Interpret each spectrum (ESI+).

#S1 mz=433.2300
100.0393:21[C4H6NO2+] 201.1234:100[C9H17N2O3+] 202.1270:6 219.0766:4[C11H11N2O3+] 283.1291:14[C13H19N2O5+] 300.1557:11[C13H22N3O5+] 301.1187:7[C16H17N2O4+] 301.1396:6[C13H21N2O6+]
Which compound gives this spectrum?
C18H33N4O8+; most likely C18H32N4O8 as [M+H]+. No structure assigned. Likely class: Fatty Acyls. Estimated probability 0.86. Elutes at 2.2 min.

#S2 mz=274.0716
114.0914:3 132.0656:25 182.1177:9 200.1283:3 210.1127:3 228.0657:61[C13H10NO3+ (loss of CH2O2)] 228.1232:13 229.0694:3 246.0763:44[C13H12NO4+ (loss of CO)] 247.0798:3 256.1183:3 257.0922:5 274.0712:100[precursor]
What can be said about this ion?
C14H12NO5+; most likely C14H11NO5 as [M+H]+. No structure assigned. Estimated probability 0.89. Elutes at 2.0 min.

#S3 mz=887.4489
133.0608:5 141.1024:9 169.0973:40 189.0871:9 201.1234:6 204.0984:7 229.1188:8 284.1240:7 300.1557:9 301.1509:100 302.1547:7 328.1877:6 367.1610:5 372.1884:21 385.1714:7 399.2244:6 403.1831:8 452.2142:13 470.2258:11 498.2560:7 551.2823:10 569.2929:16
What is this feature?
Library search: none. Formula: undetermined. Small ions: 169.0973 C8H13N2O2+, 141.1024 C7H13N2O+. Elutes at 2.3 min.

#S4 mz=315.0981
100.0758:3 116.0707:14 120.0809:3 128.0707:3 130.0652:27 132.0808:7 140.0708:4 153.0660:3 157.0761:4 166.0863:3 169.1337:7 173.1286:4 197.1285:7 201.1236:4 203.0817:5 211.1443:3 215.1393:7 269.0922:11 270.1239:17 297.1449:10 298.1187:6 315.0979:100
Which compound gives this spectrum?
Best ion formula, uncertain: C16H15N2O5+. This ion alone may not settle the call. Elutes at 1.9 min.

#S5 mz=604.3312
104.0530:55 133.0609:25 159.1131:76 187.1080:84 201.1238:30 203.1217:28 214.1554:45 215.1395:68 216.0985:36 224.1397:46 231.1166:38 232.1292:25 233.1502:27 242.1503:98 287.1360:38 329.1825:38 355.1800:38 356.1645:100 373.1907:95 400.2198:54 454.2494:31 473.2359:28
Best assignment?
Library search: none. Formula: undetermined. Small ions: 159.1131 C7H15N2O2+. Elutes at 2.2 min.

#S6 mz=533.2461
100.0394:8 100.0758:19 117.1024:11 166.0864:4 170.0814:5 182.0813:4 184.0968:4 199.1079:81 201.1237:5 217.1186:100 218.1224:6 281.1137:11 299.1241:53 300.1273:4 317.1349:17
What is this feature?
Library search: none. Candidate ion formulas, none certain: C22H37N4O11+, score 0.45. Small ions: 170.0814 C8H12NO3+, 117.1024 C5H13N2O+, 100.0758 C5H10NO+, 100.0394 C4H6NO2+. Elutes at 2.0 min.

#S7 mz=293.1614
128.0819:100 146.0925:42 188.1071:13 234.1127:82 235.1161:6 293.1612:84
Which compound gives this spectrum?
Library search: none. Candidate ion formulas, none certain: C14H21N4O3+, score 0.87. Top candidate: [M+H]+ of C14H20N4O3. Under C14H21N4O3+: main product ions: 234.1127 C13H16NO3+, 188.1071 C12H14NO+, 146.0925 C5H12N3O2+, 128.0819 C5H10N3O+. Elutes at 2.0 min.

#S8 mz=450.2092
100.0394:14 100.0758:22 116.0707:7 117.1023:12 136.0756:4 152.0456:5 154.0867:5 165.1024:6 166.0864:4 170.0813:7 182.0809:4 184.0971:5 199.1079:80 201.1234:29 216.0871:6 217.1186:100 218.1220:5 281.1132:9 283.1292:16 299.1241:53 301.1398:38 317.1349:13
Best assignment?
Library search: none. Candidate ion formulas, none certain: C18H32N3O10+, score 0.21. Small ions: 170.0813 C8H12NO3+, 165.1024 C9H13N2O+, 154.0867 C8H12NO2+, 117.1023 C5H13N2O+, 116.0707 C5H10NO2+, 100.0758 C5H10NO+, 100.0394 C4H6NO2+. Elutes at 2.1 min.

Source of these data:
Organism: Chitinophaga sp. YR573
MS platform: Q Exactive
Preparation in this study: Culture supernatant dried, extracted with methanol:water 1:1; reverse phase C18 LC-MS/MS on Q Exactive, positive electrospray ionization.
Medium: R2A
Strain: Chitinophaga sp. YR573
Extract: methanol-water (1:1)
Material: culture supernatant
Method: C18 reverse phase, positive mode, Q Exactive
Dataset: Populus trees 153 microbial isolates
MassIVE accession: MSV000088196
